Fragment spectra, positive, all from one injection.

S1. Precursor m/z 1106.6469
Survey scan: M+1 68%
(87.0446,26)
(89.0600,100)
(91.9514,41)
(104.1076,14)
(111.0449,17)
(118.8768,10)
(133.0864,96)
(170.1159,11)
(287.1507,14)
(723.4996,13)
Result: By mass alone: 111.0449 C6H7O2+, 104.1076 C5H14NO+, 89.0600 C4H9O2+, 87.0446 C4H7O2+. No formula scored well. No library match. RT 3.7 min. Collision energy 27.5.

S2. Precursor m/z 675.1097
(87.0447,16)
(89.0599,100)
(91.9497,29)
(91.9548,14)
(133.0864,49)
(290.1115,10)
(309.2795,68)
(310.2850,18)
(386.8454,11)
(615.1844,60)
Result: By mass alone: 89.0599 C4H9O2+, 87.0447 C4H7O2+. No formula scored well. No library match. The spectrum may be mixed. RT 3.7 min. Collision energy 27.5.

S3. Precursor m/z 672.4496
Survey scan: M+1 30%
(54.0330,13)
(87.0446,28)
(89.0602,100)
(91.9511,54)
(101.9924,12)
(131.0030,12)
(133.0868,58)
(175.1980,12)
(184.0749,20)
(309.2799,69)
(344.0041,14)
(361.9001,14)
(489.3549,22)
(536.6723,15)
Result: By mass alone: 133.0868 C6H13O3+, 89.0602 C4H9O2+, 87.0446 C4H7O2+, 54.0330 C3H4N+. No formula scored well. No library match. RT 3.7 min. Collision energy 27.5.

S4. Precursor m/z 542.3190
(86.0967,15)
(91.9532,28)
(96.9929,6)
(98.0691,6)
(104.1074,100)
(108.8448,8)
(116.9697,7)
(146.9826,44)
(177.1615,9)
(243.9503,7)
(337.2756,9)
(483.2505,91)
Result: Ion C26H50NNaO7P+, likely [M+Na]+ of C26H50NO7P; structure open. Likely class: Glycerophospholipids. Confidence 0.96. The spectrum may be mixed. RT 3.7 min. Collision energy 27.5.
Peak assignments: 86.0967: C5H12N+ | 96.9929: C4HO3+ | 104.1074: C5H14NO+ | 146.9826: C2H5NaO4P+ | 337.2756: C21H37O3+ | 483.2505: C23H41NaO7P+ (loss of C3H9N)

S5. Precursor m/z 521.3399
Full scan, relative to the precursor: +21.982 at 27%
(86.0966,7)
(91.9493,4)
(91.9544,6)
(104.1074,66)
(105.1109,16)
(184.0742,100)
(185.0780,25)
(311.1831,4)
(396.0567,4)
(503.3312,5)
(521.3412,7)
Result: By mass alone: 104.1074 C5H14NO+, 86.0966 C5H12N+. No formula scored well. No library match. RT 3.7 min. Collision energy 27.5.

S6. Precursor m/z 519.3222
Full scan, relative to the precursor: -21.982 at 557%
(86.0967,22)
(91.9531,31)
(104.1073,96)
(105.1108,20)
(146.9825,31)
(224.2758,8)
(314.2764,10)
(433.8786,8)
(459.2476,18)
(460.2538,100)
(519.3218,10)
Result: Composition C24H50NNaO7P+; not identified further. Likely class: Glycerophospholipids. The selected precursor is its M+1 isotope peak. Confidence 0.92. RT 3.7 min. Collision energy 27.5.

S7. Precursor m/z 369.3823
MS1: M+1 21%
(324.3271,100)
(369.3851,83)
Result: Tentative composition C23H49N2O+. Confidence 0.80. RT 3.8 min. Collision energy 27.5.
Peak assignments: 324.3271: C21H42NO+ (loss of C2H7N) | 369.3851: C23H49N2O+ (precursor)
Chance of each structure for C23H48N2O [M+H]+: Stearamidopropyl dimethylamine, CCCCCCCCCCCCCCCCCC(=O)NCCCN(C)C: 0.14 | N-[3-(dimethylamino)propyl]-16-methylheptadecanamide, CC(C)CCCCCCCCCCCCCCC(=O)NCCCN(C)C: 0.07 | not listed: 0.79

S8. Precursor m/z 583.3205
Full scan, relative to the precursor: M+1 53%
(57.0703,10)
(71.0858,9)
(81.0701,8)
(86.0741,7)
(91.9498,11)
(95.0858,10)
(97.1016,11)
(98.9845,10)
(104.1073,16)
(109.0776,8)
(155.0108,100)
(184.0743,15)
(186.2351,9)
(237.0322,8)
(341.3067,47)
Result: Tentative composition C27H52O11P+. Confidence 0.59. RT 3.9 min. Collision energy 27.5.
Peak assignments: 57.0703: C4H9+ | 71.0858: C5H11+ | 81.0701: C6H9+ | 95.0858: C7H11+ | 97.1016: C7H13+ | 98.9845: H4O4P+ | 155.0108: C3H8O5P+ | 184.0743: C9H12O4+• | 237.0322: C11H10O4P+ | 341.3067: C21H41O3+

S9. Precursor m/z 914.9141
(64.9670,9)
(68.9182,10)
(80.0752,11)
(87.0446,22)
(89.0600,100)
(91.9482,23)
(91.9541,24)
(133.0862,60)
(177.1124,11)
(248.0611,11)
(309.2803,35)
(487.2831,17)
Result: By mass alone: 89.0600 C4H9O2+, 87.0446 C4H7O2+. No formula scored well. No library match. The spectrum may be mixed. RT 3.9 min. Collision energy 27.5.

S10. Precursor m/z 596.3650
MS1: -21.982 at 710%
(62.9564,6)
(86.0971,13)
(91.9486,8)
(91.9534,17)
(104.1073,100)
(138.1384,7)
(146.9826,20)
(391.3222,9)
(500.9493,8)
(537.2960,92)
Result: A weak lead: LPC 22:3, C30H56NO7P, [M+Na]+. Confidence 0.67. RT 3.9 min. Collision energy 27.5.
Peak assignments: 86.0971: C5H12N+ | 104.1073: C5H14NO+ | 146.9826: C2H5NaO4P+ | 537.2960: C27H47NaO7P+ (loss of C3H9N)

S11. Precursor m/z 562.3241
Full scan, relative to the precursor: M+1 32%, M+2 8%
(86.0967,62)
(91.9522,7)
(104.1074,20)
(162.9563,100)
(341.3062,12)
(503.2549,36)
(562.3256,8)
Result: Probably LPC 18:0, C26H54NO7P, as [M+K]+. Confidence 0.78. RT 3.9 min. Collision energy 27.5.
Peak assignments: 86.0967: C5H12N+ | 104.1074: C5H14NO+ | 162.9563: C2H5KO4P+ | 341.3062: C21H41O3+ | 503.2549: C23H45KO7P+ (loss of C3H9N) | 562.3256: C26H54KNO7P+ (precursor)

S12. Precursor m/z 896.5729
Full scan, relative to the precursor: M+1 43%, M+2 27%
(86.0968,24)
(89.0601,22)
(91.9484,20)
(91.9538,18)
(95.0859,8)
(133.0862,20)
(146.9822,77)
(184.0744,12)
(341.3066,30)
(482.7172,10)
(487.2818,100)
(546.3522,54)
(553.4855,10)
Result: By mass alone: 95.0859 C7H11+, 89.0601 C4H9O2+, 86.0968 C5H12N+. No formula scored well. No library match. RT 3.9 min. Collision energy 27.5.

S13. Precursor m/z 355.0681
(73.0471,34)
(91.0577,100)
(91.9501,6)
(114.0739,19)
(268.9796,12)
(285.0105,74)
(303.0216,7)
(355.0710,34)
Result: Likely siloxane background ion. Confidence 0.95. RT 3.9 min. Collision energy 27.5.

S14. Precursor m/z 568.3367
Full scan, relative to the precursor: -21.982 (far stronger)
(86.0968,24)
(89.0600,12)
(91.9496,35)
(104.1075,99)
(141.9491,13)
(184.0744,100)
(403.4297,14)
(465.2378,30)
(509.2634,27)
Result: Tentative composition C28H52NNaO7P+. Likely class: Glycerophospholipids. This scan alone may not settle the call. Confidence 0.76. RT 3.9 min. Collision energy 27.5.
Peak assignments: 86.0968: C5H12N+ | 104.1075: C5H14NO+ | 465.2378: C23H39NaO6P+ (loss of C5H13NO) | 509.2634: C25H43NaO7P+ (loss of C3H9N)

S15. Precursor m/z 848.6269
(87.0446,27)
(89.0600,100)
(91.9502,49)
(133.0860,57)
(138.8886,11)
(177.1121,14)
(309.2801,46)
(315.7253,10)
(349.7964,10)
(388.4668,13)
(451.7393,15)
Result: By mass alone: 89.0600 C4H9O2+, 87.0446 C4H7O2+. No formula scored well. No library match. RT 3.9 min. Collision energy 27.5.

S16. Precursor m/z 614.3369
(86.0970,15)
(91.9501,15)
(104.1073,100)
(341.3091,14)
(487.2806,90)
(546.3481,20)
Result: By mass alone: 104.1073 C5H14NO+, 86.0970 C5H12N+. Formula candidates: C27H52NO14+ (score 0.29, explains 89%). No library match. RT 4.0 min. Collision energy 27.5.

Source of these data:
Mass spectrometer: Thermo Q Exactive Orbitrap
Run type: pooled QC
Sample metadata: material: Blood (plasma); chromatography: Reversed phase; Thermo Acclaim C30 (150 x 2.1mm,3um)
Dataset: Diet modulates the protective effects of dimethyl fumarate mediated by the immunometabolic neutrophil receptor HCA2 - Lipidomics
